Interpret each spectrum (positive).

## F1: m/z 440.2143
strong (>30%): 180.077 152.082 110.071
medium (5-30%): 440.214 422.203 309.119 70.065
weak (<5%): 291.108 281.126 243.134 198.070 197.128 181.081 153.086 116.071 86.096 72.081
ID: Ion formula probably C19H30N5O7+. Likely class: Polypeptides. Estimated probability 0.55. Observed at 90 s.
Peaks: m/z 440.214 C19H30N5O7+ precursor; m/z 422.203 C19H28N5O6+; m/z 309.119 C13H17N4O5+; m/z 180.077 C8H10N3O2+; m/z 152.082 C7H10N3O+; m/z 110.071 C5H8N3+; m/z 70.065 C4H8N+

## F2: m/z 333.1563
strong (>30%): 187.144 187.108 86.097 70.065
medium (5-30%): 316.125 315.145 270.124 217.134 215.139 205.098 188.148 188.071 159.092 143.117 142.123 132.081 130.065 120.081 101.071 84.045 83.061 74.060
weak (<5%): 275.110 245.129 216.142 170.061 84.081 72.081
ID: The ion is C16H21N4O4+. Estimated probability 1.00. Observed at 93 s.
Peaks: m/z 315.145 C16H19N4O3+; m/z 270.124 C15H16N3O2+; m/z 217.134 C13H17N2O+; m/z 205.098 C11H13N2O2+; m/z 188.071 C11H10NO2+; m/z 187.108 C8H15N2O3+; m/z 159.092 C10H11N2+; m/z 143.117 C7H15N2O+; m/z 142.123 C8H16NO+; m/z 132.081 C9H10N+; m/z 130.065 C9H8N+; m/z 120.081 C8H10N+; m/z 101.071 C4H9N2O+; m/z 86.097 C5H12N+; m/z 84.045 C4H6NO+; m/z 83.061 C4H7N2+; m/z 74.060 C3H8NO+; m/z 70.065 C4H8N+

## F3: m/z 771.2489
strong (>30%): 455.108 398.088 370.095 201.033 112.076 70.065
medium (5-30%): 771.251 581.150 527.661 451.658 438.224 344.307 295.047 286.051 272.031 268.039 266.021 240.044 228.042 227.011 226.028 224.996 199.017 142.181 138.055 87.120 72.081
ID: Small ions: 72.081 C4H10N+, 70.065 C4H8N+. Possible markers: 70.065 (proline immonium). Observed at 94 s.

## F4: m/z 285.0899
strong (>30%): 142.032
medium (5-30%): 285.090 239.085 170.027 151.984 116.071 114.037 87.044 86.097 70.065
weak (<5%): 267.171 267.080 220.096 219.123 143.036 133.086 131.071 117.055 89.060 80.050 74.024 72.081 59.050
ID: Ion C12H17N2O4S+, likely [M+H]+ of C12H16N2O4S; structure open. Estimated probability 0.76. Observed at 101 s.
Peaks: m/z 285.090 C12H17N2O4S+ precursor; m/z 239.085 C11H15N2O2S+; m/z 170.027 C7H8NO2S+; m/z 142.032 C6H8NOS+; m/z 117.055 C5H9O3+; m/z 116.071 C5H10NO2+; m/z 114.037 C5H8NS+; m/z 89.060 C4H9O2+; m/z 87.044 C4H7O2+; m/z 86.097 C5H12N+; m/z 74.024 C2H4NO2+; m/z 70.065 C4H8N+

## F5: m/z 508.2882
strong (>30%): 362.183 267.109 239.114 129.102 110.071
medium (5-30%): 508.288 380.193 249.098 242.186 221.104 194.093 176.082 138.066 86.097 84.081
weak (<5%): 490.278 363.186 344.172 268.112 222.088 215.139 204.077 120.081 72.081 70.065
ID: Ion formula probably C23H38N7O6+. Estimated probability 0.77. Observed at 105 s.
Peaks: m/z 508.288 C23H38N7O6+ precursor; m/z 380.193 C17H26N5O5+; m/z 362.183 C17H24N5O4+; m/z 344.172 C17H22N5O3+; m/z 267.109 C11H15N4O4+; m/z 249.098 C11H13N4O3+; m/z 242.186 C12H24N3O2+; m/z 239.114 C10H15N4O3+; m/z 221.104 C10H13N4O2+; m/z 194.093 C9H12N3O2+; m/z 176.082 C9H10N3O+; m/z 138.066 C6H8N3O+; m/z 129.102 C6H13N2O+; m/z 110.071 C5H8N3+; m/z 86.097 C5H12N+; m/z 84.081 C5H10N+

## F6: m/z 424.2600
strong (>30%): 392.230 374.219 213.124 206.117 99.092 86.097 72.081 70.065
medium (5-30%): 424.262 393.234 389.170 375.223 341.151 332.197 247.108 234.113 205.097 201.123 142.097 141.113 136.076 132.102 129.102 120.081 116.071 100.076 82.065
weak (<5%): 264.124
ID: Ranked ion formulas (unconfirmed): C25H34N3O3+ 0.09. Small ions: 120.081 C8H10N+, 116.071 C5H10NO2+, 99.092 C5H11N2+, 86.097 C5H12N+, 82.065 C5H8N+, 72.081 C4H10N+, 70.065 C4H8N+. Possible markers: 120.081 (phenylalanine immonium), 86.097 (leucine or isoleucine immonium), 70.065 (proline immonium). Observed at 106 s.

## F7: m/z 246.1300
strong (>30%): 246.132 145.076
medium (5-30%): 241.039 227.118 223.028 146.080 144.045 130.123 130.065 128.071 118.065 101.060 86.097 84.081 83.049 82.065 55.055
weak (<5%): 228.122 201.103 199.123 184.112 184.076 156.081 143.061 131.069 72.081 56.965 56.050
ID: Small ions: 156.081 C11H10N+, 130.065 C9H8N+, 118.065 C8H8N+, 86.097 C5H12N+, 84.081 C5H10N+, 82.065 C5H8N+, 72.081 C4H10N+, 56.050 C3H6N+, 55.055 C4H7+. Possible markers: 130.065 (indole methylene). Observed at 111 s.

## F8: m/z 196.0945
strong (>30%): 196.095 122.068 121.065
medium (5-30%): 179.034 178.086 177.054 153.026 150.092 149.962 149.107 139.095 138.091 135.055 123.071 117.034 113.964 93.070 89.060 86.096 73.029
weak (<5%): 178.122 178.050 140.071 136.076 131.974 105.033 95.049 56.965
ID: Ion formula probably C8H15NNaO3+. A better scan would help confirm this. Observed at 112 s.

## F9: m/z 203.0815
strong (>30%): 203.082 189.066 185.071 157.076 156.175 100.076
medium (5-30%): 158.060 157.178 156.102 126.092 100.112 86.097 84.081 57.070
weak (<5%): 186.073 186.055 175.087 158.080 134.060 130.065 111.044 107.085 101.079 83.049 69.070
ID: Ion C11H11N2O2+, likely [M+H]+ of C11H10N2O2; structure open. Estimated probability 0.88. Observed at 115 s.
Peaks: m/z 203.082 C11H11N2O2+ precursor; m/z 189.066 C10H9N2O2+; m/z 185.071 C11H9N2O+; m/z 158.060 C10H8NO+; m/z 157.076 C10H9N2+

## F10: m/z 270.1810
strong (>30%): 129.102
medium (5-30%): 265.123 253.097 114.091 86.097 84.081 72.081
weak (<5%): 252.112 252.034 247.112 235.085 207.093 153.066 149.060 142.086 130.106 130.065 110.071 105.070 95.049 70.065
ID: Ion C13H24N3O3+, likely [M+H]+ of C13H23N3O3; structure open. Estimated probability 0.80. Observed at 116 s.
Peaks: m/z 129.102 C6H13N2O+; m/z 114.091 C6H12NO+; m/z 86.097 C5H12N+; m/z 84.081 C5H10N+; m/z 72.081 C4H10N+

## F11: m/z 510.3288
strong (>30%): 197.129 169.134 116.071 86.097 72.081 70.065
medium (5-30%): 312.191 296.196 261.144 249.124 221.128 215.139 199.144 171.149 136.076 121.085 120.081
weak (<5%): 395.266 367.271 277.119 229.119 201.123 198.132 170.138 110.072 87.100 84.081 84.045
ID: [M+H]+ of C25H43N5O6; probably CC(C)C(N)C(=O)NC(C(=O)N1CCCC1C(=O)NC(C(=O)N1CCCC1C(=O)O)C(C)C)C(C)C or a near isomer. Estimated probability 0.71. Observed at 119 s.
Chance of each structure for C25H43N5O6 [M+H]+: 0.71 CC(C)C(N)C(=O)NC(C(=O)N1CCCC1C(=O)NC(C(=O)N1CCCC1C(=O)O)C(C)C)C(C)C; 0.29 none of these
Peaks: m/z 312.191 C15H26N3O4+; m/z 296.196 C15H26N3O3+; m/z 261.144 C11H21N2O5+; m/z 249.124 C13H17N2O3+; m/z 221.128 C12H17N2O2+; m/z 215.139 C10H19N2O3+; m/z 199.144 C10H19N2O2+; m/z 197.129 C10H17N2O2+; m/z 171.149 C9H19N2O+; m/z 169.134 C9H17N2O+; m/z 136.076 C8H10NO+; m/z 120.081 C8H10N+; m/z 116.071 C5H10NO2+; m/z 86.097 C5H12N+; m/z 72.081 C4H10N+; m/z 70.065 C4H8N+

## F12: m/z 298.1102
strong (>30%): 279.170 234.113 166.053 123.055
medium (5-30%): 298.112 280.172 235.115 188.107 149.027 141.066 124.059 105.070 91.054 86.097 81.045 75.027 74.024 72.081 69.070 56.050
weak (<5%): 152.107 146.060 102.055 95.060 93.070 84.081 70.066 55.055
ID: Ion formula probably C14H20NO4S+. Estimated probability 0.58. Observed at 120 s.
Chance of each structure for C14H19NO4S [M+H]+: 0.11 CS(=O)CCC(NC(=O)CCc1ccccc1)C(=O)O (in silico); 0.89 none of these
Peaks: m/z 298.112 C14H20NO4S+ precursor; m/z 234.113 C13H16NO3+; m/z 188.107 C12H14NO+; m/z 166.053 C5H12NO3S+; m/z 152.107 C9H14NO+; m/z 149.027 C5H9O3S+; m/z 105.070 C8H9+; m/z 102.055 C4H8NO2+; m/z 91.054 C7H7+; m/z 86.097 C5H12N+; m/z 84.081 C5H10N+; m/z 75.027 C3H7S+; m/z 74.024 C2H4NO2+; m/z 72.081 C4H10N+; m/z 70.066 C4H8N+; m/z 69.070 C5H9+; m/z 56.050 C3H6N+

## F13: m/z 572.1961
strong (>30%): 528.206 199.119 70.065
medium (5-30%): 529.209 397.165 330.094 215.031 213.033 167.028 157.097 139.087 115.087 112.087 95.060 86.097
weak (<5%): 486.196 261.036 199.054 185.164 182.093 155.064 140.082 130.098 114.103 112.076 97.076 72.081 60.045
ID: Losses from the precursor: CO2 to 528.206. Small ions: 139.087 C7H11N2O+, 115.087 C5H11N2O+, 95.060 C5H7N2+, 86.097 C5H12N+, 70.065 C4H8N+. Possible markers: 70.065 (proline immonium). Observed at 123 s.

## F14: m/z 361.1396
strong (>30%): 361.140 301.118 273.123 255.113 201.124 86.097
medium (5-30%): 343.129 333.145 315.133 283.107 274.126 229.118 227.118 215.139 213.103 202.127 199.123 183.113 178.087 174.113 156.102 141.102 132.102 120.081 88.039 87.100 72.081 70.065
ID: Ion C18H21N2O6+, likely [M+H]+ of C18H20N2O6; structure open. A better scan would help confirm this. Estimated probability 0.78. Observed at 124 s.
Peaks: m/z 361.140 C18H21N2O6+ precursor; m/z 343.129 C18H19N2O5+; m/z 333.145 C17H21N2O5+; m/z 315.133 C17H19N2O4+; m/z 301.118 C16H17N2O4+; m/z 283.107 C16H15N2O3+; m/z 273.123 C15H17N2O3+; m/z 255.113 C15H15N2O2+; m/z 229.118 C10H17N2O4+; m/z 227.118 C14H15N2O+; m/z 213.103 C13H13N2O+; m/z 199.123 C13H15N2+; m/z 183.113 C9H15N2O2+; m/z 178.087 C10H12NO2+; m/z 174.113 C8H16NO3+; m/z 156.102 C8H14NO2+; m/z 141.102 C7H13N2O+; m/z 132.102 C6H14NO2+; m/z 120.081 C8H10N+; m/z 88.039 C3H6NO2+; m/z 86.097 C5H12N+; m/z 72.081 C4H10N+; m/z 70.065 C4H8N+

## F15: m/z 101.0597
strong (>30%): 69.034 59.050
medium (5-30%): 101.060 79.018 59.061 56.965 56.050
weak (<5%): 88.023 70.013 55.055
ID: The ion is C5H9O2+. A better scan would help confirm this. Estimated probability 0.97. Observed at 124 s.
Peaks: m/z 101.060 C5H9O2+ precursor; m/z 69.034 C4H5O+; m/z 59.050 C3H7O+

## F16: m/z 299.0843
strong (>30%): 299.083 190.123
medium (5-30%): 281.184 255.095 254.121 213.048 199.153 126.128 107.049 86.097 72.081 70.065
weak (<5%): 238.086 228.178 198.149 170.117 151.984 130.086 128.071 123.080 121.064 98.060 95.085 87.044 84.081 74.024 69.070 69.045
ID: Ion formula probably C16H15N2O2S+. A better scan would help confirm this. Observed at 124 s.

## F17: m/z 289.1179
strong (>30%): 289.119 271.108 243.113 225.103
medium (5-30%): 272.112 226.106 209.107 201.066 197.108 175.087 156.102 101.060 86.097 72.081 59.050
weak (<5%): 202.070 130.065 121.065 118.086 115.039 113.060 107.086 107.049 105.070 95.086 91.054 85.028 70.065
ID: Tentatively Apaziquone, Cn1c(C=CCO)c(CO)c2c1C(=O)C=C(N1CC1)C2=O (C15H16N2O4, [M+H]+). Estimated probability 0.69. Observed at 128 s.
Chance of each structure for C15H16N2O4 [M+H]+: 0.69 Apaziquone, Cn1c(C=CCO)c(CO)c2c1C(=O)C=C(N1CC1)C2=O; 0.04 CN1C(=O)C2(O)C(O)CCN2C(=O)C1=Cc1ccccc1; 0.27 none of these
Peaks: m/z 289.119 C15H17N2O4+ precursor; m/z 271.108 C15H15N2O3+; m/z 243.113 C14H15N2O2+; m/z 225.103 C14H13N2O+; m/z 209.107 C14H13N2+; m/z 201.066 C11H9N2O2+; m/z 197.108 C13H13N2+; m/z 175.087 C10H11N2O+; m/z 113.060 C6H9O2+; m/z 101.060 C5H9O2+; m/z 91.054 C7H7+; m/z 86.097 C5H12N+; m/z 72.081 C4H10N+; m/z 70.065 C4H8N+; m/z 59.050 C3H7O+

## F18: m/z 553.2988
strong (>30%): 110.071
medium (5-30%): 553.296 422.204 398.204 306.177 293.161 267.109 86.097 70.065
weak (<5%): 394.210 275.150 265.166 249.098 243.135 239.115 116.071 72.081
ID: Small ions: 86.097 C5H12N+, 70.065 C4H8N+. Observed at 130 s.

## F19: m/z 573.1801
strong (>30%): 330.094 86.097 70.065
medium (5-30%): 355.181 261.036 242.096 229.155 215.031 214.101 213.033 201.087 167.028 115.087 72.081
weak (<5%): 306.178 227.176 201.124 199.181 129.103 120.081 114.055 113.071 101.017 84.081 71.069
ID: Small ions: 115.087 C5H11N2O+, 86.097 C5H12N+, 72.081 C4H10N+, 70.065 C4H8N+. Possible markers: 86.097 (leucine or isoleucine immonium), 70.065 (proline immonium). Observed at 131 s.

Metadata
Source given for the study: environmental samples
Mass spectrometer: Q Exactive
Preparation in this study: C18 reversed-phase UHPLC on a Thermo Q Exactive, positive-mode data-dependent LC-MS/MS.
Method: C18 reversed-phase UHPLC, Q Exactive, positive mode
Data set: EMP 500 Metabolomics
